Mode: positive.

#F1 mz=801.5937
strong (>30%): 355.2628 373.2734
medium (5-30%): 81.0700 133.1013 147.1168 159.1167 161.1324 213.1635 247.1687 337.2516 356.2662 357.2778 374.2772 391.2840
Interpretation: Fragments with one fitting formula: 161.1324 C12H17+, 147.1168 C11H15+, 133.1013 C10H13+, 81.0700 C6H9+. Retention 4.5 min.

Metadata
Organism: Mus musculus
MS platform: Q-Exactive
Preparation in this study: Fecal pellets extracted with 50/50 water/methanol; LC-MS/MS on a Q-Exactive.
Setting: In chamber
Extract: 50/50 water/methanol
Medium: high-fat diet
Latitude and longitude as deposited: 32.84 N, 117.26 W
Time: collection 7
Dose: 4 weeks
Material: feces
Genotype: LDLR knockout
Treatment: intermittent hypoxia (IHH)
Cage: 10
Project: Mouse Fecal Metabolites
Accession: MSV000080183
